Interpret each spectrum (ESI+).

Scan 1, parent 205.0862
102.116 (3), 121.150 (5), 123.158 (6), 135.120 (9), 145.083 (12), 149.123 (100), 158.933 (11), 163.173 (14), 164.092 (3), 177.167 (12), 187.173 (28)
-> Ion formula C12H13O3+; adduct and structure open. This scan alone may not settle the call. Some main peaks are unassigned, so the spectrum may be mixed. Retention 6.9 min.

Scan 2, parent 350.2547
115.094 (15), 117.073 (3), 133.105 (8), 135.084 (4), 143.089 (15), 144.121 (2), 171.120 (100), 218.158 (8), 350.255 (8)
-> Tentative formulas, best first: C18H40NOS2+ 0.09. Retention 7.1 min.

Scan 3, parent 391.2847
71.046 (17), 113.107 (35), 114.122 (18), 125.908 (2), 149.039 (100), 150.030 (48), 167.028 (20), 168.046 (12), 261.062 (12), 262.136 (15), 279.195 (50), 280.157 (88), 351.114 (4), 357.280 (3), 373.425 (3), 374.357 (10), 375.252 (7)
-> Best ion formula, uncertain: C24H39O4+. Some main peaks are unassigned, so the spectrum may be mixed. Retention 7.0 min.

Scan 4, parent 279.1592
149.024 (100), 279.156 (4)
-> Tentatively Dibutyl phthalate, CCCCOC(=O)c1ccccc1C(=O)OCCCC or a related isomer (C16H22O4, [M+H]+). Retention 7.2 min.
Chance of each structure for C16H22O4 [M+H]+: 0.51 Dibutyl phthalate, CCCCOC(=O)c1ccccc1C(=O)OCCCC | 0.07 Diisobutyl phthalate, CC(C)COC(=O)c1ccccc1C(=O)OCC(C)C | 0.05 MEHP, CCCCC(CC)COC(=O)c1ccccc1C(=O)O | 0.37 other

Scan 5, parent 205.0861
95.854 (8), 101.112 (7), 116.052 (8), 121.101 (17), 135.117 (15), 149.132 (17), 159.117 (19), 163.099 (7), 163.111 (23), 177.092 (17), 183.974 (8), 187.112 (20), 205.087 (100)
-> Ion formula C12H13O3+; adduct and structure open. This scan alone may not settle the call. Retention 7.3 min.

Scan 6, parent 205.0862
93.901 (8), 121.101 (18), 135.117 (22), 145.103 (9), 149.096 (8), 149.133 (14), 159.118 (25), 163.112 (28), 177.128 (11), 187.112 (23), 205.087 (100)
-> Best ion formula, uncertain: C12H13O3+. This scan alone may not settle the call. Retention 6.9 min.

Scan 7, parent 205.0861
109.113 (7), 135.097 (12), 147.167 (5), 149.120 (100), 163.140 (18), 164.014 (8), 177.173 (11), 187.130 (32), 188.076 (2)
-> Best ion formula, uncertain: C12H13O3+. This scan alone may not settle the call. Some main peaks are unassigned, so the spectrum may be mixed. Retention 7.3 min.

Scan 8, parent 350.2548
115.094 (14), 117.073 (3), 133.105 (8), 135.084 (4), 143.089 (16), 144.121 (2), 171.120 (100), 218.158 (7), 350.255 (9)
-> Tentative formulas, best first: C18H40NOS2+ 0.14. Retention 7.3 min.

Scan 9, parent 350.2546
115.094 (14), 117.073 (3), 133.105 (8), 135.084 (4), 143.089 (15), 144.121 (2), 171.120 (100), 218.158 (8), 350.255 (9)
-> Tentative formulas, best first: C18H40NOS2+ 0.58. Top candidate: [M+H]+ of C18H39NOS2. Retention 7.0 min.

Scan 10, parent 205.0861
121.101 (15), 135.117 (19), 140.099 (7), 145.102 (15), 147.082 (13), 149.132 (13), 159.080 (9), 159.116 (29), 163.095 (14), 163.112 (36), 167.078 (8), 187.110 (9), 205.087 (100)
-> Best ion formula, uncertain: C12H13O3+. This scan alone may not settle the call. Retention 7.0 min.

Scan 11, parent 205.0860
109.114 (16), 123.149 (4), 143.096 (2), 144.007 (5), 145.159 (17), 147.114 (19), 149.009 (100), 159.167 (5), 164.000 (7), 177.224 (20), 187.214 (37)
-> Best ion formula, uncertain: C12H13O3+. This scan alone may not settle the call. Some main peaks are unassigned, so the spectrum may be mixed. Retention 7.2 min.

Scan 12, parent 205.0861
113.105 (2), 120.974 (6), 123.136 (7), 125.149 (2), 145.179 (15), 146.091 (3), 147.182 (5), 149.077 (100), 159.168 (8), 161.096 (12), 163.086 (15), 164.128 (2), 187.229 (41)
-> Best ion formula, uncertain: C12H13O3+. This scan alone may not settle the call. Some main peaks are unassigned, so the spectrum may be mixed. Retention 7.0 min.

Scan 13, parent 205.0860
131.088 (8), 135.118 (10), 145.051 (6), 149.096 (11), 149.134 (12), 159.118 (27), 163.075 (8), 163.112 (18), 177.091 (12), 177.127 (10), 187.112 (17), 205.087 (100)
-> Best ion formula, uncertain: C12H13O3+. This scan alone may not settle the call. Retention 7.2 min.

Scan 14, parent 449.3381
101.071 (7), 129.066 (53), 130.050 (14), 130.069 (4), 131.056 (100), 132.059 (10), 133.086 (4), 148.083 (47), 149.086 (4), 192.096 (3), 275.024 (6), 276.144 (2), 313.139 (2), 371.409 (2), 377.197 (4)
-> Small ions: 130.050 C5H8NO3+, 129.066 C5H9N2O2+, 101.071 C4H9N2O+. Retention 6.9 min.

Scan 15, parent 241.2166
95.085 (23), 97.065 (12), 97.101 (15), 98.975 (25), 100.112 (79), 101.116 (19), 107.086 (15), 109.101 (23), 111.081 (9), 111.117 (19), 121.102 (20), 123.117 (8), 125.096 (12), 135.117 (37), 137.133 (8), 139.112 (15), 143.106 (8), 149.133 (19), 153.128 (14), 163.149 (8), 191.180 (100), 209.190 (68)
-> C15H29O2+; most likely C15H28O2 as [M+H]+. No structure assigned. Retention 6.9 min.

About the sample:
Instrument: LTQ Velos ETD
Preparation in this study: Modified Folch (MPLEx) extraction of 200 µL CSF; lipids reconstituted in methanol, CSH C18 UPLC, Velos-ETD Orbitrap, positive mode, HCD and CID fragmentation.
Method: lipidomics LC-MS/MS positive mode
Run type: pooled QC
Study: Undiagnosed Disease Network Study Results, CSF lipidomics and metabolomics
